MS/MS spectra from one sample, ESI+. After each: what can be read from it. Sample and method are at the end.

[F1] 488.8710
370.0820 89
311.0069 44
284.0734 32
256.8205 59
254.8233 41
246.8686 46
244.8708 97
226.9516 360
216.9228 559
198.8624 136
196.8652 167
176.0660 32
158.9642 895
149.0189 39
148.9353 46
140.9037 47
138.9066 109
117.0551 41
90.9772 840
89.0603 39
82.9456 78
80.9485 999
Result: Reads as inorganic or metal-containing ion. It comes off at 74 s.

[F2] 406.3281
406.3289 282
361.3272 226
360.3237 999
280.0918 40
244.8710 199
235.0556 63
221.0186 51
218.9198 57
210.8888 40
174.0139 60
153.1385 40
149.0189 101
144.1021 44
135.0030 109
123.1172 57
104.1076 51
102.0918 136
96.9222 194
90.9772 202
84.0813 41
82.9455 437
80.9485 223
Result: Neutral losses: CH2O2 to 360.3237. Small ions: 104.1076 C5H14NO+, 102.0918 C5H12NO+. It comes off at 75 s.

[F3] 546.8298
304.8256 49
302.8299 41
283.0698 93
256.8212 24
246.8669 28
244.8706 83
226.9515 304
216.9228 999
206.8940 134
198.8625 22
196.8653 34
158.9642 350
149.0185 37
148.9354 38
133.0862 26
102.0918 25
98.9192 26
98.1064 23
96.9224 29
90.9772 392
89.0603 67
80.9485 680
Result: Reads as inorganic or metal-containing ion. It comes off at 75 s.

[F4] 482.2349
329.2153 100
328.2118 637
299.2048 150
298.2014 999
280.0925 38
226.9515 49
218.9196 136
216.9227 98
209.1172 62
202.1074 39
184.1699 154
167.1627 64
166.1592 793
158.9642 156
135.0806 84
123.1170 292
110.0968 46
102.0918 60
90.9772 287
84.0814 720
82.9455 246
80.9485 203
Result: Small ions: 166.1592 C11H20N+, 135.0806 C9H11O+, 84.0814 C5H10N+. Often a marker: 84.0814 (lysine or pipecolate immonium); isomers are possible. It comes off at 75 s.

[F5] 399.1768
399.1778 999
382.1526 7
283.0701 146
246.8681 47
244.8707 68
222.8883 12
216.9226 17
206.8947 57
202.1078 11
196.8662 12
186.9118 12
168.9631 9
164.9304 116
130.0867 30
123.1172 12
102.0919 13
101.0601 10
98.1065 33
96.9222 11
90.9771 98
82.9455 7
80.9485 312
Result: Ion formula probably C21H28NaO6+. This ion alone may not settle the call. It comes off at 75 s.

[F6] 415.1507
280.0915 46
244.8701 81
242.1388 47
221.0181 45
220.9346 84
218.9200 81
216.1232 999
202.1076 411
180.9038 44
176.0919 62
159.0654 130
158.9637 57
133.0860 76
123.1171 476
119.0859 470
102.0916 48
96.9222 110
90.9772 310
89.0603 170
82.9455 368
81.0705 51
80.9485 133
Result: Small ions: 133.0860 C6H13O3+, 119.0859 C9H11+, 89.0603 C4H9O2+. Often a marker: 89.0603 (polyethylene glycol unit); isomers are possible. It comes off at 75 s.

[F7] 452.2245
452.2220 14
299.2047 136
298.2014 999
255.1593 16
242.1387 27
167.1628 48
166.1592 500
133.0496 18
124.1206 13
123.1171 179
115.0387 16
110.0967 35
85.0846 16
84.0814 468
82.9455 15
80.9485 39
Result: Main product ions: 298.2014 C16H28NO4+, 166.1592 C11H20N+. Tentatively COC(=O)CCC(=O)OCCN1C(C)(C)CC(OC(=O)CCC(=O)OC)CC1(C)C (C21H35NO8, [M+Na]+). It comes off at 76 s.
Possible structures for C21H35NO8 [M+Na]+ (probability): 0.52 COC(=O)CCC(=O)OCCN1C(C)(C)CC(OC(=O)CCC(=O)OC)CC1(C)C | 0.48 not listed

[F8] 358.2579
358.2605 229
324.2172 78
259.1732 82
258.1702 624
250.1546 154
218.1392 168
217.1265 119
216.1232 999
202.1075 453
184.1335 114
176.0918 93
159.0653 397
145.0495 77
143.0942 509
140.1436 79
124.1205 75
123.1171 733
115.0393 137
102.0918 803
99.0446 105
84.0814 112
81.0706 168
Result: Ranked ion formulas (unconfirmed): C19H36NO5+, score 0.59. If C19H36NO5+: fragment formulas: 258.1702 C13H24NO4+, 216.1232 C10H18NO4+, 202.1075 C9H16NO4+, 159.0653 C7H11O4+, 102.0918 C5H12NO+, 81.0706 C6H9+. It comes off at 76 s.

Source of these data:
Organism: Mus musculus
Acquired on: Q Exactive Plus
Material: cells
Dose: 0
Strain: Neuro-2a
Treatment: untreated control
Data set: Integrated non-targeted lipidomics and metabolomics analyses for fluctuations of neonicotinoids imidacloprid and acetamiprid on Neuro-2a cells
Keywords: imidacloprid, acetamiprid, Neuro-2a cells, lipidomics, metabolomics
